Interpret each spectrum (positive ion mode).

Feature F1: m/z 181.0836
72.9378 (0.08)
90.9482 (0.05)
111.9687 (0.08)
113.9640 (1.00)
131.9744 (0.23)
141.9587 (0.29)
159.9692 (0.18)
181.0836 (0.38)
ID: Ion formula C8H14NaO3+; adduct and structure open. Another ion of the same compound would help confirm this. Much of the strong signal is not assigned to this ion. Retention 70 s.

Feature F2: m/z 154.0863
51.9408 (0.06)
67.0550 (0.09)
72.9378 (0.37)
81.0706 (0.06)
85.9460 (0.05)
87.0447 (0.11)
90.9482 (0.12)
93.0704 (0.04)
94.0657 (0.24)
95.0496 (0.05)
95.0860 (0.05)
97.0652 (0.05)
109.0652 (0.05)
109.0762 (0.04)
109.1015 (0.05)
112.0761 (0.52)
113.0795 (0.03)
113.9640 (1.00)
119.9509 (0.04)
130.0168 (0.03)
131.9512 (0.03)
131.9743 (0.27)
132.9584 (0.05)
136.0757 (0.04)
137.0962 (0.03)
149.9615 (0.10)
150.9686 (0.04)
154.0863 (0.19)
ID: Ion formula probably C8H12NO2+. Much of the strong signal is not assigned to this ion. Retention 66 s.

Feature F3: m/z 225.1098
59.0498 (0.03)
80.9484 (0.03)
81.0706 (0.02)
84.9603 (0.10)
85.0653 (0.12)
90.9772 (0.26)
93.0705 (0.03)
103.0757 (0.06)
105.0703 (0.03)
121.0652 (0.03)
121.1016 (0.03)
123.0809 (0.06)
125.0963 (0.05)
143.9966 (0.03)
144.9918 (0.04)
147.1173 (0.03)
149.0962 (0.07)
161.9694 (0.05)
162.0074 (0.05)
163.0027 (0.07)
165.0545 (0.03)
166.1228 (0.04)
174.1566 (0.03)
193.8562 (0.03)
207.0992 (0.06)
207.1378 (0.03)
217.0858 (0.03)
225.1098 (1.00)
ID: Ion formula C10H18NaO4+; adduct and structure open. This scan alone may not settle the call. Retention 85 s.

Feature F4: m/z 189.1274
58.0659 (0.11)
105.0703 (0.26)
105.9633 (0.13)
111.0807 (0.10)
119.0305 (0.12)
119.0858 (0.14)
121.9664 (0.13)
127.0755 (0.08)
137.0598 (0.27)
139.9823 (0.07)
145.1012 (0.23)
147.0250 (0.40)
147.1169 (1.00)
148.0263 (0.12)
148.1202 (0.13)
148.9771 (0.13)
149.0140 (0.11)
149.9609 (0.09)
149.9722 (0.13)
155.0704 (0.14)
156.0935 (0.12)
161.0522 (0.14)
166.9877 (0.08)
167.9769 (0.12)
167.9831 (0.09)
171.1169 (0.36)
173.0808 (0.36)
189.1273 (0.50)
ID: Ion formula probably C13H17O+. Retention 70 s.

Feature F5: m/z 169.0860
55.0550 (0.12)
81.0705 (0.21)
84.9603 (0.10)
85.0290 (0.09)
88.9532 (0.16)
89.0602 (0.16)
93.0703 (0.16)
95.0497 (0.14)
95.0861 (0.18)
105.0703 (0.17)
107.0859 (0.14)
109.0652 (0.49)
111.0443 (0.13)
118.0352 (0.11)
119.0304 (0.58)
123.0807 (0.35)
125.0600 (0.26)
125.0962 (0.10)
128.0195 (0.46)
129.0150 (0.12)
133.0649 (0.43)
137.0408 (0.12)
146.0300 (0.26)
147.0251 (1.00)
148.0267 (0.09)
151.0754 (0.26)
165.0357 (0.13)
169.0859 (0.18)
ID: Assigned ions: 133.0649 C9H9O+, 125.0600 C7H9O2+, 123.0807 C8H11O+, 109.0652 C7H9O+. Ion formula probably C9H13O3+. Retention 73 s.

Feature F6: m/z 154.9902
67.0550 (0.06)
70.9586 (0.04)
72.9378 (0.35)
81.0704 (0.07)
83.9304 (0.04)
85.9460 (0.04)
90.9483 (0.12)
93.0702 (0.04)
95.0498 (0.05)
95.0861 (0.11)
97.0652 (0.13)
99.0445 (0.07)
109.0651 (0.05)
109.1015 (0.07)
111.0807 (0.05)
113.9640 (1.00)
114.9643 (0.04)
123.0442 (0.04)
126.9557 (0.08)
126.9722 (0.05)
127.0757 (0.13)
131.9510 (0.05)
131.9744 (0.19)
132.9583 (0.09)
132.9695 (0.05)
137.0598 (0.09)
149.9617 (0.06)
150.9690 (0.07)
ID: Likely inorganic or metal-containing ion. Retention 79 s.

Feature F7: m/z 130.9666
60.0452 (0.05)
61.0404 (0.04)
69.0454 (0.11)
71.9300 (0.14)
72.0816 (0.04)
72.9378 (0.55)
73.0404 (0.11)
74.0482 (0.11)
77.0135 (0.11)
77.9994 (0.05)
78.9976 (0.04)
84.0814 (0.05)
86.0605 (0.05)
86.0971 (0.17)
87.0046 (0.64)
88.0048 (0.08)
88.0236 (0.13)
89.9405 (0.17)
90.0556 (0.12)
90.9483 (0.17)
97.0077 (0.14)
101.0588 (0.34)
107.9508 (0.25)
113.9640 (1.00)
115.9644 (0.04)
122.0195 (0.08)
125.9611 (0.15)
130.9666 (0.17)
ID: Reads as iron adduct ion (FeC2H5NO2+). Retention 66 s.

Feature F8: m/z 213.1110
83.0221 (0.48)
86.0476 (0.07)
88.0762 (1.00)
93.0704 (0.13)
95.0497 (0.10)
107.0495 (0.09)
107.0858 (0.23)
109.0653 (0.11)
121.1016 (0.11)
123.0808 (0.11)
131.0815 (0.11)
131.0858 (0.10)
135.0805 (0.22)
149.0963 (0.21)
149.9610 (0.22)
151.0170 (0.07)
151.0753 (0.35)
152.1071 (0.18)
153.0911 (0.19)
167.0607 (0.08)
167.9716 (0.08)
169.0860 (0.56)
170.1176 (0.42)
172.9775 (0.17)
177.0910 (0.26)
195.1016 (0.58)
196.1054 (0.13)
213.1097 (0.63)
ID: Losses from the precursor: H2O to 195.1016, 2 H2O to 177.0910, C2H4O2 to 153.0911, CH2O2 + H2O to 149.0963. Low-mass fragments fit 152.1071 C9H14NO+, 149.0963 C10H13O+, 135.0805 C9H11O+, 107.0858 C8H11+, 88.0762 C4H10NO+. Retention 82 s.

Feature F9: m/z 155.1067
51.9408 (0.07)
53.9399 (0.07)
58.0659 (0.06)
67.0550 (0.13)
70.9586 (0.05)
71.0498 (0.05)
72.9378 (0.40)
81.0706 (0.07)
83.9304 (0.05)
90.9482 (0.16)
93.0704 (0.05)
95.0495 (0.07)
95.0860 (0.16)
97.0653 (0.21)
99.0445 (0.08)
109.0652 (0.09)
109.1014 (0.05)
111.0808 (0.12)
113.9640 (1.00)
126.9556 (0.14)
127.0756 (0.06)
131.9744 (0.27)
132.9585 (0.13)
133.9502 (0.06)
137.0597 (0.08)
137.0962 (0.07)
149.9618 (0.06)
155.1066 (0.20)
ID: Main product ions: 111.0808 C7H11O+, 97.0653 C6H9O+, 95.0860 C7H11+, 67.0550 C5H7+. Ion C9H15O2+, likely [M+H]+ of C9H14O2; structure open. Much of the strong signal is not assigned to this ion. Retention 80 s.

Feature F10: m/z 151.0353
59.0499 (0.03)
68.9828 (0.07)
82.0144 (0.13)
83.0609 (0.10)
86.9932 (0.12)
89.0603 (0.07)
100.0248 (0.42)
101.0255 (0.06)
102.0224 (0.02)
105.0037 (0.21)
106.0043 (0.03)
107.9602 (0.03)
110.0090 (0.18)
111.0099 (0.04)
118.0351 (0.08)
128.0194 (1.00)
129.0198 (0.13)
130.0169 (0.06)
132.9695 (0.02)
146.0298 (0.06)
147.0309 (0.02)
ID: Reads as magnesium adduct ion (MgC5H7N2O2+). Retention 81 s.

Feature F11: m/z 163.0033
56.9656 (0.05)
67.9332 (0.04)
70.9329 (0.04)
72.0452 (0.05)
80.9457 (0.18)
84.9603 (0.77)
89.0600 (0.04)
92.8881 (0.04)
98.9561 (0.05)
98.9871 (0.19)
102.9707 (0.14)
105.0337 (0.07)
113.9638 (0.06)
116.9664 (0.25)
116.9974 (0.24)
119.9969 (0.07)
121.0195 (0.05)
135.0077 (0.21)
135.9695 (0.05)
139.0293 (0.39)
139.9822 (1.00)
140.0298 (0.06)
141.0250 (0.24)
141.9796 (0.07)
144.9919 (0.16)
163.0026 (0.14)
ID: Likely inorganic or metal-containing ion. Retention 86 s.

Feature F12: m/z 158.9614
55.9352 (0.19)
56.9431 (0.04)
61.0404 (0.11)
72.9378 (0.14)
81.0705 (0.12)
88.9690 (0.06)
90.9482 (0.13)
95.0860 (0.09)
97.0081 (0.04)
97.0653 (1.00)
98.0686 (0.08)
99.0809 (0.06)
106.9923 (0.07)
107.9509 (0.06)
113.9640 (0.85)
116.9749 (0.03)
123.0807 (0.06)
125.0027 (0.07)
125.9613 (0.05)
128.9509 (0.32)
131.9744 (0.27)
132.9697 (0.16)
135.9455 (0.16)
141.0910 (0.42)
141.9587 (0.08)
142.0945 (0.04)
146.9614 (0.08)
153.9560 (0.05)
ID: Likely inorganic or metal-containing ion. Retention 67 s.

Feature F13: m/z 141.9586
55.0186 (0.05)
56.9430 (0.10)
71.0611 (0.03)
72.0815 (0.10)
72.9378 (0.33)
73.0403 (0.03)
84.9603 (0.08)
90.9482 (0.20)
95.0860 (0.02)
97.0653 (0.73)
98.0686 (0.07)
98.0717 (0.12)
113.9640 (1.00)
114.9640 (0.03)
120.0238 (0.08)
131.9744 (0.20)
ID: Reads as iron adduct ion (FeC3H4NO2+). Retention 72 s.

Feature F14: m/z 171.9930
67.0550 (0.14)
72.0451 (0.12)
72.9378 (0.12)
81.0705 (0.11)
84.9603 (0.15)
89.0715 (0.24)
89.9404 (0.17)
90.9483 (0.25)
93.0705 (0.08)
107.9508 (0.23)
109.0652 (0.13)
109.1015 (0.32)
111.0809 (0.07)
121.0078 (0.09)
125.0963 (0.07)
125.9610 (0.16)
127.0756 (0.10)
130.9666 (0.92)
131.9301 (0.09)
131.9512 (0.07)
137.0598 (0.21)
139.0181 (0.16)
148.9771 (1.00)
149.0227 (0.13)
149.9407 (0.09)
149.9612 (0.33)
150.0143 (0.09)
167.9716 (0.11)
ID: Likely inorganic or metal-containing ion. Retention 73 s.

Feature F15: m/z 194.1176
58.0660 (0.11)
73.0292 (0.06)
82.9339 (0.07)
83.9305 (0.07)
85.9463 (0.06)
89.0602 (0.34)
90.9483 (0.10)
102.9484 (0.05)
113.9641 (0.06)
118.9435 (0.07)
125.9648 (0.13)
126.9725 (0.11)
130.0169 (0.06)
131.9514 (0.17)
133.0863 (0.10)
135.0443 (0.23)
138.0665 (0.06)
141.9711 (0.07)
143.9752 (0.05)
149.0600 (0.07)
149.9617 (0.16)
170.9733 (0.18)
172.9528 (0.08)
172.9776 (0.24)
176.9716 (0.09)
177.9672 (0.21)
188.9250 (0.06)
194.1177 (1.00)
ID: Ion formula C11H16NO2+; adduct and structure open. This scan alone may not settle the call. Retention 68 s.

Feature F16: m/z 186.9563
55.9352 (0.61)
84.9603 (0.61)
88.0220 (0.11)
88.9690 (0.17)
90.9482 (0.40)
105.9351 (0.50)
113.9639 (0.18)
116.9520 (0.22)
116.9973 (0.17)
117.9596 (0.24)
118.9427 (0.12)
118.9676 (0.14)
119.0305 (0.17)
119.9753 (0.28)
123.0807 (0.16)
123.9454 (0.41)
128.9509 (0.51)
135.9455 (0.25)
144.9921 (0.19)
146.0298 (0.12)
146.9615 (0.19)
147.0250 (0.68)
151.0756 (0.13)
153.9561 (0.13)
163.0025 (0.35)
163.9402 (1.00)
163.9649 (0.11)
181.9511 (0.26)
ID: Likely inorganic or metal-containing ion. Retention 80 s.

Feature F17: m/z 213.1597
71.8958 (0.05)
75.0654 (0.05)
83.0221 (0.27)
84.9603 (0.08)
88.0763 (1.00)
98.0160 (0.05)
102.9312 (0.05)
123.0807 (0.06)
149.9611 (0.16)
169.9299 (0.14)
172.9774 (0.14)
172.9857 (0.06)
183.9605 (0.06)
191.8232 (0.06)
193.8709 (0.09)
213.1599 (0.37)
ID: Tentatively N-cyclohexylmorpholine-4-carboxamide, O=C(NC1CCCCC1)N1CCOCC1 (C11H20N2O2, [M+H]+). This scan alone may not settle the call. Retention 68 s.
Possible structures for C11H20N2O2 [M+H]+ (probability): N-cyclohexylmorpholine-4-carboxamide, O=C(NC1CCCCC1)N1CCOCC1 58%; none of these 42%

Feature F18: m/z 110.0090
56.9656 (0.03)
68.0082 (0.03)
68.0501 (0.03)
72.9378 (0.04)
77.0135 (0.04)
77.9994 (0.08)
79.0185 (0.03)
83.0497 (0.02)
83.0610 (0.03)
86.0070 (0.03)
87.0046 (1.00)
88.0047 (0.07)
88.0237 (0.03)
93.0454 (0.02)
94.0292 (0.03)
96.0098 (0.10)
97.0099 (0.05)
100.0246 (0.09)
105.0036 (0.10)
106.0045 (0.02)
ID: Reads as magnesium adduct ion (MgC3H4NO2+). Retention 83 s.

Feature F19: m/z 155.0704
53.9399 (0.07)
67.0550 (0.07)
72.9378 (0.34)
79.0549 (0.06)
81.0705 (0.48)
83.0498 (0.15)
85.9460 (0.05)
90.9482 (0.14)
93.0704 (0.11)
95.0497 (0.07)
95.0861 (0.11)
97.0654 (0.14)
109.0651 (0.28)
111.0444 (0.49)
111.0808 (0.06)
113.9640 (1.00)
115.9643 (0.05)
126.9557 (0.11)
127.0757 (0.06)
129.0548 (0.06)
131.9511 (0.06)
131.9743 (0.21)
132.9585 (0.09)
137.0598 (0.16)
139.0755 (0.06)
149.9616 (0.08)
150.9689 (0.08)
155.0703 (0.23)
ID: Ion formula C8H11O3+; adduct and structure open. Retention 84 s.

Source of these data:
Species named by the depositors: Homo sapiens
MS platform: Q Exactive
Study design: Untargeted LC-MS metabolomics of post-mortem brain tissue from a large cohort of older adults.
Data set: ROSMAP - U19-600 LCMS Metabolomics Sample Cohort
Keywords: brain
MassIVE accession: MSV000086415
